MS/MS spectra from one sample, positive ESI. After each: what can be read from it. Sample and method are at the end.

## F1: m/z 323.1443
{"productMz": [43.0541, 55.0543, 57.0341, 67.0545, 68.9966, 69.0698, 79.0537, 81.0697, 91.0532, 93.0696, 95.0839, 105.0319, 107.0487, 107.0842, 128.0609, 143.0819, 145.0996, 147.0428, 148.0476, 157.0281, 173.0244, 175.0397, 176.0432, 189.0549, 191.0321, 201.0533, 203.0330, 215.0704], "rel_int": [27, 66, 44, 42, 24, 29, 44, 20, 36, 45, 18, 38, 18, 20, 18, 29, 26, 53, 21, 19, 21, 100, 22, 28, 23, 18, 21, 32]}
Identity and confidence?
Neutral losses: C6H12O6 to 143.0819. Fragments with one fitting formula: 93.0696 C7H9+, 81.0697 C6H9+, 79.0537 C6H7+, 69.0698 C5H9+, 67.0545 C5H7+, 57.0341 C3H5O+, 55.0543 C4H7+, 43.0541 C3H7+. No confident formula. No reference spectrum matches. Retention time: 4.5 min.

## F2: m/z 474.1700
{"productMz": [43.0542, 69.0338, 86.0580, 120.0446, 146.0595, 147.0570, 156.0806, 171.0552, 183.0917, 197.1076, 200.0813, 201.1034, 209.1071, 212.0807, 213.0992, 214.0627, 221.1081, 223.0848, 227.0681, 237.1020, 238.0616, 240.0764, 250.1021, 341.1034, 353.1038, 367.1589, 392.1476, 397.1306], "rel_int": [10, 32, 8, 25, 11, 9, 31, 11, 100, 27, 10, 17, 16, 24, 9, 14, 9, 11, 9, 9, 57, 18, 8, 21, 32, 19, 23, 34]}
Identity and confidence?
Fragments with one fitting formula: 156.0806 C11H10N+, 69.0338 C4H5O+, 43.0542 C3H7+. No confident formula. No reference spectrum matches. Retention time: 4.5 min.

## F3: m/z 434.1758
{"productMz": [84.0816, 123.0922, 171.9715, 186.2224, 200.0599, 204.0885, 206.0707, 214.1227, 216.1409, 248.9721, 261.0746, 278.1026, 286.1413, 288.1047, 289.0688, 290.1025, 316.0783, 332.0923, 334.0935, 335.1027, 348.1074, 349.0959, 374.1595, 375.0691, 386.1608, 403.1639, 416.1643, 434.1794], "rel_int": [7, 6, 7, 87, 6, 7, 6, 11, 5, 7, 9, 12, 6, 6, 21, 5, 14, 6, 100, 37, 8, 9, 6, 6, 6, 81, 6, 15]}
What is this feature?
Fragments with one fitting formula: 123.0922 C7H11N2+, 84.0816 C5H10N+. No confident formula. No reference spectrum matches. Retention time: 4.5 min.

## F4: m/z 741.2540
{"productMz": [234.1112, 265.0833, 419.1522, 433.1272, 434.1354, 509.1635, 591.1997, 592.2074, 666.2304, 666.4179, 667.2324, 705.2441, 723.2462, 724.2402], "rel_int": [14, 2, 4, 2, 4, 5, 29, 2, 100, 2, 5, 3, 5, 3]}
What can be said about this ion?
Tentative formulas, best first: C29H45N2O20+ (score 0.67, explains 79%). Top candidate: [M+H]+ of C29H44N2O20. Under C29H45N2O20+: assigned ions: 723.2462 C29H43N2O19+, 509.1635 C19H29N2O14+, 234.1112 C13H16NO3+. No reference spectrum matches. Retention time: 4.6 min.

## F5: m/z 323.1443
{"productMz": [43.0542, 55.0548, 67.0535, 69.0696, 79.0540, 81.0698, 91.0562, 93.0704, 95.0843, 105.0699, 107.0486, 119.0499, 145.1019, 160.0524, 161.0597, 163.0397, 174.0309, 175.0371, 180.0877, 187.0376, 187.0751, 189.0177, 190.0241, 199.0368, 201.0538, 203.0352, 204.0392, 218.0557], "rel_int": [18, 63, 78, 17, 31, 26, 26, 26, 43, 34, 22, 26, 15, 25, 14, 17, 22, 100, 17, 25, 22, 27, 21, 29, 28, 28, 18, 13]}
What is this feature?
Fragments with one fitting formula: 145.1019 C11H13+, 105.0699 C8H9+, 93.0704 C7H9+, 81.0698 C6H9+, 79.0540 C6H7+, 69.0696 C5H9+, 67.0535 C5H7+, 55.0548 C4H7+, 43.0542 C3H7+. No confident formula. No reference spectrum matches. Retention time: 4.6 min.

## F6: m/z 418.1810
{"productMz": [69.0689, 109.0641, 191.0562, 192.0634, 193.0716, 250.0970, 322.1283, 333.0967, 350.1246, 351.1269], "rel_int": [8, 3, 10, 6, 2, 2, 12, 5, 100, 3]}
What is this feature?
Fragments with one fitting formula: 69.0689 C5H9+. Tentative formulas, best first: C17H28N3O9+ (score 0.14, explains 83%). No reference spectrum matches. Retention time: 4.6 min.

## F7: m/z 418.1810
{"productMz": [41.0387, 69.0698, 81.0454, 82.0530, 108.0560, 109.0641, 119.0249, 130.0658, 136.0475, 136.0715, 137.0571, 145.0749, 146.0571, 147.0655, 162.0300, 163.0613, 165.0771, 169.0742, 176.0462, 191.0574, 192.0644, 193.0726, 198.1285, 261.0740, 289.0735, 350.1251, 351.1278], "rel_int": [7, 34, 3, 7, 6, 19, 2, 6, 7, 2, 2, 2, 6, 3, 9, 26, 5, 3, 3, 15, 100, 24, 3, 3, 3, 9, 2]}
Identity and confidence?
Fragments with one fitting formula: 130.0658 C9H8N+, 69.0698 C5H9+, 41.0387 C3H5+. No confident formula. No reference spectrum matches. Retention time: 4.6 min.

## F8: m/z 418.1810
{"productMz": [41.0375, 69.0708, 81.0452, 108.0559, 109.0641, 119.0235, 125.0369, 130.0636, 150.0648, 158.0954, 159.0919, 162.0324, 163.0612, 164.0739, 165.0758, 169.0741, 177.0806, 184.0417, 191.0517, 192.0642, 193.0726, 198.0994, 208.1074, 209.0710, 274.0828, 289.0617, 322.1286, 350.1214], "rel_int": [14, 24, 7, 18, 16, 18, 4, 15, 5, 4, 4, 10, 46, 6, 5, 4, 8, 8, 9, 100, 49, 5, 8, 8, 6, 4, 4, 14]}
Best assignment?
Fragments with one fitting formula: 81.0452 C4H5N2+, 69.0708 C5H9+, 41.0375 C3H5+. No confident formula. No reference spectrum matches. Retention time: 4.6 min.

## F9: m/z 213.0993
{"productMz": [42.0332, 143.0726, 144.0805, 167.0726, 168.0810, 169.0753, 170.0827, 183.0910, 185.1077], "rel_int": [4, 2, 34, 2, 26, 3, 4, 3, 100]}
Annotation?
Ion C13H13N2O+, likely [M+H]+ of C13H12N2O; structure open. Estimated probability 0.80. Retention time: 4.6 min.
Peak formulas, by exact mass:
- 185.1077 C12H13N2+ (CO lost)
- 168.0810 C12H10N+ (CH3NO lost)
- 144.0805 C10H10N+ (C3H3NO lost)

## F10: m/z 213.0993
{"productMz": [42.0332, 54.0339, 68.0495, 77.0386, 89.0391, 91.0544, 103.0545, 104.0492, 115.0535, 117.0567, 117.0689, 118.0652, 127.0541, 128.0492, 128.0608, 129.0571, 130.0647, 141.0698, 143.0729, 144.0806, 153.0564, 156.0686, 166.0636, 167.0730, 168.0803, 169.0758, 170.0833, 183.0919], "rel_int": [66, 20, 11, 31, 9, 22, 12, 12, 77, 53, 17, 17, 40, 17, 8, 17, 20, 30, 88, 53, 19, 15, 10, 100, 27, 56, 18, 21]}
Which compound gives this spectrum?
Fragments with one fitting formula: 144.0806 C10H10N+, 130.0647 C9H8N+, 118.0652 C8H8N+, 115.0535 C9H7+, 104.0492 C7H6N+, 103.0545 C8H7+, 91.0544 C7H7+, 89.0391 C7H5+, 77.0386 C6H5+, 68.0495 C4H6N+, 54.0339 C3H4N+, 42.0332 C2H4N+. Commonly read as 130.0647 (indole methylene), 91.0544 (benzyl or tropylium), though other structures fit. No confident formula. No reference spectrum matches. Retention time: 4.6 min.

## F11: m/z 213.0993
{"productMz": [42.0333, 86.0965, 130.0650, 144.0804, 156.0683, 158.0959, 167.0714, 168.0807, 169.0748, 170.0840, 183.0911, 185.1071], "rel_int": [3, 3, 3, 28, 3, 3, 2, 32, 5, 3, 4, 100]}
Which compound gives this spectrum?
Ion C13H13N2O+, likely [M+H]+ of C13H12N2O; structure open. Estimated probability 0.80. Retention time: 4.7 min.
Peak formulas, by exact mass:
- 185.1071 C12H13N2+ (CO lost)
- 169.0748 C11H9N2+ (C2H4O lost)
- 168.0807 C12H10N+ (CH3NO lost)
- 144.0804 C10H10N+ (C3H3NO lost)

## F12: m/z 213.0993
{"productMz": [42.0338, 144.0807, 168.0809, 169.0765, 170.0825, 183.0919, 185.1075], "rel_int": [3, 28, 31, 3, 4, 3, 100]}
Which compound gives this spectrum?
Ion C13H13N2O+, likely [M+H]+ of C13H12N2O; structure open. Estimated probability 0.80. Retention time: 4.7 min.
Peak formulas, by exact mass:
- 185.1075 C12H13N2+ (CO lost)
- 168.0809 C12H10N+ (CH3NO lost)
- 144.0807 C10H10N+ (C3H3NO lost)

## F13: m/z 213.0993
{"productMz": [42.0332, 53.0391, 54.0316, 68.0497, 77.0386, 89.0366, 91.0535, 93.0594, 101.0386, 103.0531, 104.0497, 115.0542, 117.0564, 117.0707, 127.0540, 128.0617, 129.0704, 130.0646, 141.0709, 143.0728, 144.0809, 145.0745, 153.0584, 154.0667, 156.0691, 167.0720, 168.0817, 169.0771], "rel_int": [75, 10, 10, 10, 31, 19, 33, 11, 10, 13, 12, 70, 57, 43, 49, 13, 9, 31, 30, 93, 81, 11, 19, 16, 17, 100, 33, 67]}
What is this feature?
Fragments with one fitting formula: 144.0809 C10H10N+, 130.0646 C9H8N+, 129.0704 C10H9+, 117.0707 C9H9+, 115.0542 C9H7+, 104.0497 C7H6N+, 101.0386 C8H5+, 91.0535 C7H7+, 77.0386 C6H5+, 68.0497 C4H6N+, 53.0391 C4H5+, 42.0332 C2H4N+. Commonly read as 130.0646 (indole methylene), 91.0535 (benzyl or tropylium), though other structures fit. No confident formula. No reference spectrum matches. Retention time: 4.7 min.

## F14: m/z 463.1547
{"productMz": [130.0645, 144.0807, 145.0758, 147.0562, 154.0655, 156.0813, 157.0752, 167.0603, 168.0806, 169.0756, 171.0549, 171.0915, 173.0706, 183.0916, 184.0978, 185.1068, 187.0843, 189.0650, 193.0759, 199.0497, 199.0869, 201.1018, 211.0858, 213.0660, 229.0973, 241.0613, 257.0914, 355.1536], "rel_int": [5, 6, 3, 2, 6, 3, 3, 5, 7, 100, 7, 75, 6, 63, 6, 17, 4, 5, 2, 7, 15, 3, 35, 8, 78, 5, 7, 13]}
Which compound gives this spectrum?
Fragments with one fitting formula: 144.0807 C10H10N+, 130.0645 C9H8N+. No confident formula. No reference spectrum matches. Retention time: 4.7 min.

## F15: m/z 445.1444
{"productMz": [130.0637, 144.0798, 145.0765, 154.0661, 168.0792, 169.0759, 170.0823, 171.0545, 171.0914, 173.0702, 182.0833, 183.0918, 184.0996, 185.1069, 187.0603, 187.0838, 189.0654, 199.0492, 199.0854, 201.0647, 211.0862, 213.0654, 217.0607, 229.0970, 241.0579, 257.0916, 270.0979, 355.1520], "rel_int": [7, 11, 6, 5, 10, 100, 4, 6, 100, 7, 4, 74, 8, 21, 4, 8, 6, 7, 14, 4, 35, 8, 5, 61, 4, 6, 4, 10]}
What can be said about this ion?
Fragments with one fitting formula: 171.0914 C11H11N2+, 144.0798 C10H10N+. No confident formula. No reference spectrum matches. Retention time: 4.7 min.

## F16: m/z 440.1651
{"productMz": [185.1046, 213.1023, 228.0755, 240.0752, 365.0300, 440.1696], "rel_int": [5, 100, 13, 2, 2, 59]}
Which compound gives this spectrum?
Tentative formulas, best first: C19H26N3O9+ (score 0.35, explains 84%). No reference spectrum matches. Retention time: 4.7 min.

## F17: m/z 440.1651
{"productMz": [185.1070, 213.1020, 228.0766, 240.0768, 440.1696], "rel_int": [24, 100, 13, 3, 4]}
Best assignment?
Tentative formulas, best first: C19H26N3O9+ (score 0.31, explains 96%). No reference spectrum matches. Retention time: 4.7 min.

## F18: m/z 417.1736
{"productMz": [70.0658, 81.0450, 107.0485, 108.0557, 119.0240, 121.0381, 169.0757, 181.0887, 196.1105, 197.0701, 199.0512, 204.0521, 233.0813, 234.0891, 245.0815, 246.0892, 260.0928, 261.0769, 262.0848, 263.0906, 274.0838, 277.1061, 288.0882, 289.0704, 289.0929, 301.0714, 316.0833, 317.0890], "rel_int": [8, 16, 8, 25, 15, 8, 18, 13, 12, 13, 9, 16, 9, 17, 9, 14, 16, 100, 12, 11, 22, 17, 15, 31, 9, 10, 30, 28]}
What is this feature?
Likely metal adduct ion. Estimated probability 0.64. Retention time: 4.7 min.

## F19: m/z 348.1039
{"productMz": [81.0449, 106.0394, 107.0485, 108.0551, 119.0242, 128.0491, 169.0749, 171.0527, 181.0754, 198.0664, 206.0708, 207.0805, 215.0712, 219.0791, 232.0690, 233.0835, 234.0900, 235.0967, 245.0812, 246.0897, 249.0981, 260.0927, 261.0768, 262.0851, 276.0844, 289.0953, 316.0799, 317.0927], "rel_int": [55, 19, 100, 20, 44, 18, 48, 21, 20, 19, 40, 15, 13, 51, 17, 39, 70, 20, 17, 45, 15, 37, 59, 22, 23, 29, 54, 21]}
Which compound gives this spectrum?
Fragments with one fitting formula: 128.0491 C9H6N+, 108.0551 C5H6N3+, 106.0394 C5H4N3+, 81.0449 C4H5N2+. Tentative formulas, best first: C13H22N3O4S2+ (score 0.08, explains 87%). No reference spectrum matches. Retention time: 4.8 min.

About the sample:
Source: Penicillium atrosanguineum
Instrument: 6545 Q-TOF LC/MS
Preparation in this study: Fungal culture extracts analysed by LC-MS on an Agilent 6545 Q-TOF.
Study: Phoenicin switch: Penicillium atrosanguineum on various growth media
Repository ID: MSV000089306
